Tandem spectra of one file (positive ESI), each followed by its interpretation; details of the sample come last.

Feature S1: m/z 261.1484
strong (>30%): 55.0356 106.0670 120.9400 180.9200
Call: Tentative composition C16H21O3+. This ion alone may not settle the call. tR 27.4 min. Collision energy 23.

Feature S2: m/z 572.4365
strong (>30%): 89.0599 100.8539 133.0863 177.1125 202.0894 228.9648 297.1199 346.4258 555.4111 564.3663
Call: C28H62NO10+; most likely C28H58O10 as [M+NH4]+. No structure assigned. Likely class: Organooxygen compounds. Estimated probability 0.72. tR 27.4 min. Collision energy 23.
Peak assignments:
  555.4111 C28H59O10+ (NH3 lost)
  177.1125 C8H17O4+
  133.0863 C6H13O3+
  89.0599 C4H9O2+
Chance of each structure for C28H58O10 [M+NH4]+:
  0.26 CCCCCCCCCCOCCOCCOCCOCCOCCOCCOCCOCCOCCO
  0.74 other

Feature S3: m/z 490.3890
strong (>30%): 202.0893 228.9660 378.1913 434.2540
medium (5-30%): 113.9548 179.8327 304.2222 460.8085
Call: Tentative composition C30H52NO4+. A better scan would help confirm this. tR 27.5 min. Collision energy 23.

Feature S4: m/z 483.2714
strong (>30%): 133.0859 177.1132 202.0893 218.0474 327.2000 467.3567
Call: Tentative composition C27H40NaO6+. This ion alone may not settle the call. Some main peaks are unassigned, so the spectrum may be mixed. tR 27.5 min. Collision energy 23.

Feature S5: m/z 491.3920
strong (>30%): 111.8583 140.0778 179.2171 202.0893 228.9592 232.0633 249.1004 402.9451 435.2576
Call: Tentative composition C30H52NO4+. What was isolated is the M+1 isotope of that ion. tR 27.5 min. Collision energy 23.

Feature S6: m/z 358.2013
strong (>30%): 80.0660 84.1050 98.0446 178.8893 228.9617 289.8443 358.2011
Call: Composition C21H28NO4+; not identified further. A better scan would help confirm this. tR 27.5 min. Collision energy 23.

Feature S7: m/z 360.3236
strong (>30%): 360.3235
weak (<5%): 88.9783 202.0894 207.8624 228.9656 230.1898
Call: Composition C22H43NNaO+; not identified further. This ion alone may not settle the call. tR 27.5 min. Collision energy 23.

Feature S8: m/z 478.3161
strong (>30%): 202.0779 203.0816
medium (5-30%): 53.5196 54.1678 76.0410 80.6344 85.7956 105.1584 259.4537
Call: Tentative composition C27H44NO6+. A better scan would help confirm this. Some main peaks are unassigned, so the spectrum may be mixed. The spectrum may be mixed. tR 27.5 min. Collision energy 23.

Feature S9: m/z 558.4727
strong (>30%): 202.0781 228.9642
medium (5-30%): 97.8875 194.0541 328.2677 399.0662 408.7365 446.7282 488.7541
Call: Tentative composition C32H64NO6+. A better scan would help confirm this. Some main peaks are unassigned, so the spectrum may be mixed. tR 27.5 min. Collision energy 23.

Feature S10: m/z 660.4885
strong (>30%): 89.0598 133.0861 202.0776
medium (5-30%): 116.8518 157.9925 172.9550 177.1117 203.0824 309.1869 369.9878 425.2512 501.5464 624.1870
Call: Tentative composition C32H70NO12+. Estimated probability 0.53. tR 27.5 min. Collision energy 23.
Peak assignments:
  202.0776 C16H10+•
  177.1117 C8H17O4+
  157.9925 CH4NO8+
  133.0861 C6H13O3+
  89.0598 C4H9O2+
Chance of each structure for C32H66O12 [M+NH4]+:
  0.12 CCCCCCCCCCOCCOCCOCCOCCOCCOCCOCCOCCOCCOCCOCCO
  0.88 other

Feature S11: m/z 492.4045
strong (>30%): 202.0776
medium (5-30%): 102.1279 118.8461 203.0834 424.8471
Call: Tentative composition C30H54NO4+. tR 27.5 min. Collision energy 23.

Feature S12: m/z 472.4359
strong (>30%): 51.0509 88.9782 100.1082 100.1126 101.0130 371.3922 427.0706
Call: Tentative composition C28H58NO4+. A better scan would help confirm this. tR 27.5 min. Collision energy 23.

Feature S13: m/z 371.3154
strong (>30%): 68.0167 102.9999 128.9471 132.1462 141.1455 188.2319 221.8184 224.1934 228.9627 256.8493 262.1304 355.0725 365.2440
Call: Likely siloxane background ion. A better scan would help confirm this. Estimated probability 0.93. tR 27.5 min. Collision energy 23.

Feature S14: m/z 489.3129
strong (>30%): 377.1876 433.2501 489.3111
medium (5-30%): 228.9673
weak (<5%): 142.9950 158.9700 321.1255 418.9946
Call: C29H46O4P+; most likely C29H45O4P as [M+H]+. No structure assigned. Estimated probability 0.90. The spectrum may be mixed. tR 27.5 min. Collision energy 23.
Peak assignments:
  489.3111 precursor
  433.2501 C25H38O4P+ (C4H8 lost)
  377.1876 C21H30O4P+
Chance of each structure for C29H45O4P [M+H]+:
  0.20 bis(2,4-ditert-butylphenyl) methyl phosphate, COP(=O)(Oc1ccc(C(C)(C)C)cc1C(C)(C)C)Oc1ccc(C(C)(C)C)cc1C(C)(C)C
  0.80 other

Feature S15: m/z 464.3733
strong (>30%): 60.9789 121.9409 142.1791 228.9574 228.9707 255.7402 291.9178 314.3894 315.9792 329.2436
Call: Tentative composition C28H50NO4+. A better scan would help confirm this. Some main peaks are unassigned, so the spectrum may be mixed. tR 27.6 min. Collision energy 23.

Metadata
Organism: Homo sapiens
Mass spectrometer: Thermo Orbitrap Exploris 240
Treatment: mock infection
Material: cultured fibroblast cells
Strain: HFF-hTERT fibroblasts
Time: 72 hours post infection
This injection: chromatography: Reversed phase; Phenomenex Kinetex C18 (100 x 2.1mm,2.6um); infection status: Uninfected
Data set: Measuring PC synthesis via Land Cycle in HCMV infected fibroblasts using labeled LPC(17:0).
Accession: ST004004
